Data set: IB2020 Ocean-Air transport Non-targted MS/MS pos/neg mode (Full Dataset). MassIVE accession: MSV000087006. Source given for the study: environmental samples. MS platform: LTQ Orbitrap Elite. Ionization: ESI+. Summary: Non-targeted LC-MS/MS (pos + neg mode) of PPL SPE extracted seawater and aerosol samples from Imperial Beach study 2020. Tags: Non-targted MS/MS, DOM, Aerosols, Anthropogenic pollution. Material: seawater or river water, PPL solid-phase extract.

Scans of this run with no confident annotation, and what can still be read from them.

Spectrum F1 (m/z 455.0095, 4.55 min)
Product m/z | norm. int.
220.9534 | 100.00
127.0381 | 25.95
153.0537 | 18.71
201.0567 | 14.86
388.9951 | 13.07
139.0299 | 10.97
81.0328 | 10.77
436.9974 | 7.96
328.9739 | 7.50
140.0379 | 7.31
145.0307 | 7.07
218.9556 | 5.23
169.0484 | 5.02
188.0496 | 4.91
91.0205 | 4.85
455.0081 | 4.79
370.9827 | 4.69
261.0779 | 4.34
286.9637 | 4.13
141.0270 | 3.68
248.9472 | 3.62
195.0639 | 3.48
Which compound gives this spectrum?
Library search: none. No formula scored well. By mass alone: 169.0484 C8H9O4+, 153.0537 C8H9O3+, 127.0381 C6H7O3+, 81.0328 C5H5O+.

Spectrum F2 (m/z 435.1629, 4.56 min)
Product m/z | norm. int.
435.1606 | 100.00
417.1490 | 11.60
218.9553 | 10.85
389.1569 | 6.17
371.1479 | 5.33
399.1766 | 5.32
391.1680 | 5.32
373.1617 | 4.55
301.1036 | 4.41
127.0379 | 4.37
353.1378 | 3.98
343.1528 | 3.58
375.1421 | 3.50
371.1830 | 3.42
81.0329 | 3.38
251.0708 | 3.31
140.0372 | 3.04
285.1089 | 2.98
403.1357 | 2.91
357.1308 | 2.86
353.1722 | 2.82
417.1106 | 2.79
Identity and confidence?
Tentative composition C22H27O9+.

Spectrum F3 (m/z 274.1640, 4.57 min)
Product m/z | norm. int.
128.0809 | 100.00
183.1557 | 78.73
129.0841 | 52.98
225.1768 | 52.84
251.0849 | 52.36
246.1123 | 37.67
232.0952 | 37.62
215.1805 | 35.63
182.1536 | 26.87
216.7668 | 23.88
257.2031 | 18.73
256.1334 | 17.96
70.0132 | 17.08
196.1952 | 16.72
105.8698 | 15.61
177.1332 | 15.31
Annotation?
Composition C13H24NO5+; not identified further. A better scan would help confirm this.

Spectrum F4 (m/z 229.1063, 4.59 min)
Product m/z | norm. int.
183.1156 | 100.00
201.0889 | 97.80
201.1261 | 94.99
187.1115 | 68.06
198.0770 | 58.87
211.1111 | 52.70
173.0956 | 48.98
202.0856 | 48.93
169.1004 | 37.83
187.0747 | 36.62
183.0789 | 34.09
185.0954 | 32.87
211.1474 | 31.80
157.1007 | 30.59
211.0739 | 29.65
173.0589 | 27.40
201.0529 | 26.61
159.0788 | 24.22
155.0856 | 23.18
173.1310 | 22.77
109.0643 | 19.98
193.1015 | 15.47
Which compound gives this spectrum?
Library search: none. No formula scored well. By mass alone: 109.0643 C7H9O+.

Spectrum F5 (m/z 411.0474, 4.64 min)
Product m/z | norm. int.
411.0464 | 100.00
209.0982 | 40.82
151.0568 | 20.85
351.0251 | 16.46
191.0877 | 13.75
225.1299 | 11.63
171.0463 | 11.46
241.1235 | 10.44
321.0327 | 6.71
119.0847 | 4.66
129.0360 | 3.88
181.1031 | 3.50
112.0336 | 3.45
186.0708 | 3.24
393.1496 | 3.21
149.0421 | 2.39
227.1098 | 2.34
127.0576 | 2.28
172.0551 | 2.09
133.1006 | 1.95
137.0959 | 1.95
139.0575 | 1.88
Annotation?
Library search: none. No formula scored well. Losses from the precursor: C2H4O2 to 351.0251. By mass alone: 119.0847 C9H11+.

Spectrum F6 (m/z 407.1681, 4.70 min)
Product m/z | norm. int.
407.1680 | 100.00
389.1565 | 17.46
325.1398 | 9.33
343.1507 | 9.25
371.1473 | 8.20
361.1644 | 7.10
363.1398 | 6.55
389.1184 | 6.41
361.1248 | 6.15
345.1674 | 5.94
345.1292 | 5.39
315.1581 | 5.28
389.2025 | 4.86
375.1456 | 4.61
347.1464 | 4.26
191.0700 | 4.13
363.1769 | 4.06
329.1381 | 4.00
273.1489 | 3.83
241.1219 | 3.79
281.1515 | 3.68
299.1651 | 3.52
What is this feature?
Composition C21H27O8+; not identified further.

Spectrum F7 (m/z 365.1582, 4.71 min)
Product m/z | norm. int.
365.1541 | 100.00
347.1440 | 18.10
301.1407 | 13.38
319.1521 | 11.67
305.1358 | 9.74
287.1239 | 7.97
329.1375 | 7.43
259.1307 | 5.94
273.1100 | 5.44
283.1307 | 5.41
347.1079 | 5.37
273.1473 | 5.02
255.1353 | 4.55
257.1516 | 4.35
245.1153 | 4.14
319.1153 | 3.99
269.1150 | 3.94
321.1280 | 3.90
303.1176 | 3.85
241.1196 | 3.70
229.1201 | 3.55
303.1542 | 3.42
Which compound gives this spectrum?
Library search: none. No formula scored well. Losses from the precursor: CH2O2 to 319.1521, C2H6O to 319.1153, C2H4O2 to 305.1358, CH2O2 + H2O to 301.1407.

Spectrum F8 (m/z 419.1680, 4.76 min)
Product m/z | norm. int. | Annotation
419.1655 | 100.00 | C22H27O8+ precursor
401.1557 | 14.79 | C22H25O7+ (loss of H2O)
355.1524 | 8.47 | C21H23O5+ (loss of CH2O2 + H2O)
357.1659 | 6.48 | C21H25O5+ (loss of CH2O3)
373.1636 | 6.47 | 
375.1738 | 6.44 | 
375.1389 | 6.26 | 
359.1468 | 5.61 | C20H23O6+ (loss of C2H4O2)
383.1466 | 5.10 | C22H23O6+ (loss of 2 H2O)
313.1412 | 4.57 | C19H21O4+ (loss of C3H6O4)
341.1374 | 4.54 | 
327.1559 | 4.19 | C20H23O4+ (loss of C2H4O4)
387.1428 | 3.93 | 
373.1259 | 3.78 | C20H21O7+ (loss of C2H6O)
309.1471 | 3.30 | C20H21O3+ (loss of C2H6O5)
255.1363 | 3.27 | C17H19O2+ (loss of C5H8O6)
402.1190 | 3.09 | 
267.1350 | 3.05 | 
317.1383 | 2.91 | 
355.1140 | 2.79 | C20H19O6+ (loss of C2H8O2)
329.1716 | 2.76 | C20H25O4+ (loss of C2H2O4)
175.0746 | 2.75 | C11H11O2+
Best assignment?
Tentative composition C22H27O8+. A better scan would help confirm this. Confidence 0.87.

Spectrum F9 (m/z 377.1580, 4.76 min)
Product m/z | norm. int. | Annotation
377.1554 | 100.00 | C20H25O7+ precursor
359.1484 | 16.04 | 
331.1522 | 10.86 | C19H23O5+ (loss of CH2O2)
313.1411 | 10.78 | C19H21O4+ (loss of CH2O2 + H2O)
341.1360 | 7.65 | C20H21O5+ (loss of 2 H2O)
359.1090 | 6.68 | 
271.1296 | 6.07 | 
285.1478 | 5.84 | 
317.1370 | 5.52 | C18H21O5+ (loss of C2H4O2)
295.1332 | 5.37 | 
315.1562 | 4.79 | C19H23O4+ (loss of CH2O3)
359.1861 | 4.10 | 
333.1301 | 4.05 | C18H21O6+ (loss of C2H4O)
331.1162 | 4.05 | C18H19O6+ (loss of C2H6O)
257.1141 | 3.54 | 
208.0959 | 3.40 | 
269.1521 | 3.28 | C18H21O2+ (loss of C2H4O5)
299.1271 | 3.20 | 
315.1205 | 3.08 | C18H19O5+ (loss of C2H6O2)
213.1270 | 2.97 | 
313.1765 | 2.94 | 
267.1361 | 2.89 | C18H19O2+ (loss of C2H6O5)
What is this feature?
C20H25O7+; most likely C20H24O7 as [M+H]+. No structure assigned. A better scan would help confirm this. Confidence 0.88.

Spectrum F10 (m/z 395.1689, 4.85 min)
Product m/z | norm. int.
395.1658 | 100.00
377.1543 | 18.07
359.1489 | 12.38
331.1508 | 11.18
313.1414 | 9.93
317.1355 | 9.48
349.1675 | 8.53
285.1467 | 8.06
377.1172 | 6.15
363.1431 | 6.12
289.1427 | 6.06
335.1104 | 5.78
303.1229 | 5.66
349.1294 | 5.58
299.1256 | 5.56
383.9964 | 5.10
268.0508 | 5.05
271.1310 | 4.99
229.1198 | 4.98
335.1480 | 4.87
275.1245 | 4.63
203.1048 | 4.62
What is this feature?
C20H27O8+; most likely C20H26O8 as [M+H]+. No structure assigned.

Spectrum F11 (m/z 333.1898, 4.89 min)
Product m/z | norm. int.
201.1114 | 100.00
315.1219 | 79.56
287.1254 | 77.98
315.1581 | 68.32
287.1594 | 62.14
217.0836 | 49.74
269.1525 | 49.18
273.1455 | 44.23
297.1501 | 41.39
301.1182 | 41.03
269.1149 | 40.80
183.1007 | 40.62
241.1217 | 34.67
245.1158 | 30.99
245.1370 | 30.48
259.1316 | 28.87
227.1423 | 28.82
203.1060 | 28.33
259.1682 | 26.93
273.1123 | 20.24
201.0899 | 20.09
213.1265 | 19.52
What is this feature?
C16H29O7+; most likely C16H28O7 as [M+H]+. No structure assigned.

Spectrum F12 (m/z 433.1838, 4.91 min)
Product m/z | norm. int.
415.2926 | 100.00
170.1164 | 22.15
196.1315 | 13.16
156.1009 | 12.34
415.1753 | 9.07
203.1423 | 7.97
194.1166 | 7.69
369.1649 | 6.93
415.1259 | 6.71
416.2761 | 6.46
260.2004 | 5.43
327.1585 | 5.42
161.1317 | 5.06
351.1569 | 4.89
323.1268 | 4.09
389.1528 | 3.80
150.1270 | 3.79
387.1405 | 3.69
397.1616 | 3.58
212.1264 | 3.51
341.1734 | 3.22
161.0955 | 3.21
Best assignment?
Composition C23H29O8+; not identified further. A better scan would help confirm this.

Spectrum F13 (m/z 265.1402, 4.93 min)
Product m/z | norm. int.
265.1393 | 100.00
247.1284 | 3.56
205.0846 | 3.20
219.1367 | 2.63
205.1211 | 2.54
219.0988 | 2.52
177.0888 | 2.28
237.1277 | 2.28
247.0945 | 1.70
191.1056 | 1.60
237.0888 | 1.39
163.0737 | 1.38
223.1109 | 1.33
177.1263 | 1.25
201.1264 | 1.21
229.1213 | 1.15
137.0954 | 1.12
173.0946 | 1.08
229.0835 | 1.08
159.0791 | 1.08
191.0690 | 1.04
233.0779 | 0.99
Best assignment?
Tentative composition C13H22NaO4+.

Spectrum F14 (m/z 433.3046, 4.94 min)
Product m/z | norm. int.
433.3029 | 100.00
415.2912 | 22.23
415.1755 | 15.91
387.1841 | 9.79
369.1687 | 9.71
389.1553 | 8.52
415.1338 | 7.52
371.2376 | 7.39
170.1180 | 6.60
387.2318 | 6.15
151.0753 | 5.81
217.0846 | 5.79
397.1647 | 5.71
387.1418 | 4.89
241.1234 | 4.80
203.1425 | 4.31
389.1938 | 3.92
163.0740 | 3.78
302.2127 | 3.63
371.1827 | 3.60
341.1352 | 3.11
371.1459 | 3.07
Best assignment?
Tentative composition C25H41N2O4+.

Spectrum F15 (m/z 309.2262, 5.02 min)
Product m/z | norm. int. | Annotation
59.0492 | 100.00 | C3H7O+
117.0901 | 58.95 | C6H13O2+ (loss of C9H20O4)
249.1075 | 26.85 | 
263.1245 | 20.56 | 
291.1218 | 19.07 | 
291.1582 | 12.99 | 
245.1176 | 11.88 | 
231.1015 | 11.43 | 
203.1066 | 11.36 | 
281.1178 | 11.05 | 
155.0697 | 9.72 | C8H11O3+ (loss of C7H22O3)
163.0753 | 9.50 | 
281.1532 | 9.24 | 
189.0916 | 9.19 | 
221.1169 | 9.12 | 
273.1496 | 8.89 | 
277.1530 | 8.57 | 
249.0748 | 8.37 | 
217.1221 | 8.17 | 
247.1324 | 7.97 | 
245.1547 | 7.72 | 
179.1085 | 7.19 | 
Identity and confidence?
[M+H]+ of C15H32O6; probably PPG (5), CC(O)COC(C)COC(C)COC(C)COC(C)CO or a near isomer. Class: Organooxygen compounds. Confidence 0.75.
Candidates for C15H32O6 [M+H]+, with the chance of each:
41% PPG (5), CC(O)COC(C)COC(C)COC(C)COC(C)CO
59% something else

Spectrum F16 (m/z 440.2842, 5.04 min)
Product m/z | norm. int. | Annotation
201.1109 | 100.00 | C10H17O4+
245.1367 | 26.93 | 
377.2155 | 22.29 | C18H33O8+ (loss of C2H9NO)
289.1630 | 18.02 | 
333.1868 | 6.30 | 
359.1449 | 6.20 | 
377.1550 | 4.70 | 
184.0714 | 4.06 | 
133.0847 | 3.93 | 
218.0822 | 2.88 | 
239.1480 | 2.80 | 
73.9861 | 2.80 | 
326.0396 | 2.73 | 
92.9991 | 2.57 | 
359.1810 | 2.45 | 
149.0588 | 2.44 | 
100.9398 | 2.33 | 
64.9546 | 2.26 | 
329.8279 | 2.14 | 
81.0226 | 2.10 | 
77.8842 | 2.04 | 
Annotation?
C20H42NO9+; most likely C20H38O9 as [M+NH4]+. No structure assigned. Confidence 0.71.
Candidates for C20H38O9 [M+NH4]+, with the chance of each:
12% CCOCCOCCOCCOCCOCCOC(=O)CCCCCCC(=O)O (in silico)
5% CCOCCOCCOC(=O)CCCCCCC(=O)OCCOCCOCCO (in silico)
83% something else

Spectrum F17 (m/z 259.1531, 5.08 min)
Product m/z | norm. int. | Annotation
259.1522 | 100.00 | C13H23O5+ precursor
215.1264 | 68.51 | C11H19O4+ (loss of C2H4O)
125.0953 | 7.17 | C8H13O+ (loss of C5H10O4)
197.1160 | 5.63 | C11H17O3+ (loss of C2H6O2)
97.1004 | 4.21 | C7H13+ (loss of C6H10O5)
189.1109 | 2.24 | 
107.0848 | 1.75 | 
135.0795 | 1.44 | 
Which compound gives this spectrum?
Tentatively 1,4,7-trioxacyclohexadecane-8,16-dione, O=C1CCCCCCCC(=O)OCCOCCO1 or a related isomer (C13H22O5, [M+H]+). Confidence 0.51.
Candidates, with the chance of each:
36% 1,4,7-trioxacyclohexadecane-8,16-dione, O=C1CCCCCCCC(=O)OCCOCCO1 as [M+H]+
5% 9-[2-(2-hydroxyethoxy)ethoxy]-9-oxononanoic acid, O=C(O)CCCCCCCC(=O)OCCOCCO as [M+H-H2O]+
4% bis(2-hydroxyethyl) nonanedioate, O=C(CCCCCCCC(=O)OCCO)OCCO as [M+H-H2O]+
55% something else

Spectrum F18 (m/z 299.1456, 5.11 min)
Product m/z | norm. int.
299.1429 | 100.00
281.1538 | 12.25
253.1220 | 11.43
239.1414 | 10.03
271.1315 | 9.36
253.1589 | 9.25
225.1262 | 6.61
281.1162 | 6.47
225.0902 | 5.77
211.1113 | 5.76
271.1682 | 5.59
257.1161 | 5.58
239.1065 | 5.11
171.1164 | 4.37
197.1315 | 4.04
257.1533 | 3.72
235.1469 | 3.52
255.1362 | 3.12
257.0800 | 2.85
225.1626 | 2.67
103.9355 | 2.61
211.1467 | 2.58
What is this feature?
Tentative composition C13H24NaO6+. Another ion of the same compound would help confirm this.

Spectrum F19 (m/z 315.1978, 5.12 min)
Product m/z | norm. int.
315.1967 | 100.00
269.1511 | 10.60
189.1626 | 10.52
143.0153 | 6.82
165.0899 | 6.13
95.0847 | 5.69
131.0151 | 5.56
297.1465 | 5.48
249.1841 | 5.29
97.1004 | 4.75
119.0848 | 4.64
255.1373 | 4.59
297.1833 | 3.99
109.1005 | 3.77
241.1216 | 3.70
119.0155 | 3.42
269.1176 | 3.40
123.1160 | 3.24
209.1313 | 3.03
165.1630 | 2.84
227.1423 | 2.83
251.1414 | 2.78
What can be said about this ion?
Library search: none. No formula scored well. By mass alone: 165.1630 C12H21+, 123.1160 C9H15+, 109.1005 C8H13+, 97.1004 C7H13+, 95.0847 C7H11+.

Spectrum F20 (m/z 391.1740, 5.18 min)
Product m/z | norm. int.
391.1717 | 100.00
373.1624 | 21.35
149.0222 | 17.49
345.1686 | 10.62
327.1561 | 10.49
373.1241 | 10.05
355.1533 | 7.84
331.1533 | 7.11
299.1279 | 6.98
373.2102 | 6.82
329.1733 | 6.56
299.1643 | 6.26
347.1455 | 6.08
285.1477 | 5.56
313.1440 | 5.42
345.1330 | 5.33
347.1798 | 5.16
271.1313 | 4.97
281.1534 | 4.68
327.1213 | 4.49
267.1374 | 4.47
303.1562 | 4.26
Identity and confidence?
Composition C21H27O7+; not identified further.

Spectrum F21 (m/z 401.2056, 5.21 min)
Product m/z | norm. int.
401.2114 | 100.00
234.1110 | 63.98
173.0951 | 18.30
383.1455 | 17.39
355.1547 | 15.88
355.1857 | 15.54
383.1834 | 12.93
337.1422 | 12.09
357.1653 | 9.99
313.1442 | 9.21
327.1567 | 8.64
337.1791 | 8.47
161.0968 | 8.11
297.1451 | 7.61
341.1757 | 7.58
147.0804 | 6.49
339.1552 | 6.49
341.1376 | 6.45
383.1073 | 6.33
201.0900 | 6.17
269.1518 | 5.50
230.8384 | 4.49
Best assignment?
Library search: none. Ranked ion formulas (unconfirmed): C22H29N2O5+ 0.13.

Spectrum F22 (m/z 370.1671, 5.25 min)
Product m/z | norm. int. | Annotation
128.0519 | 100.00 | C6H10NS+
84.0436 | 49.51 | C4H6NO+
127.0745 | 23.29 | C7H11O2+
184.0780 | 16.93 | C9H14NOS+ (loss of C9H14O4)
94.0643 | 10.88 | C6H8N+
109.0639 | 10.64 | C7H9O+
310.1454 | 8.37 | C16H24NO3S+ (loss of C2H4O2)
370.1645 | 8.15 | C18H28NO5S+ precursor
67.0536 | 7.62 | C5H7+
118.0311 | 7.29 | C4H8NOS+
254.1195 | 5.92 | C13H20NO2S+ (loss of C5H8O3)
220.1318 | 5.19 | C13H18NO2+ (loss of C5H10O3S)
116.0156 | 4.42 | C4H6NOS+
167.0513 | 4.14 | C9H11OS+
150.0906 | 3.96 | 
107.0848 | 2.88 | 
111.0255 | 2.85 | 
81.0692 | 2.57 | 
85.0641 | 2.50 | 
126.0904 | 2.35 | 
143.0513 | 2.29 | 
Identity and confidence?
C18H28NO5S+; most likely C18H27NO5S as [M+H]+. No structure assigned. Confidence 0.84.
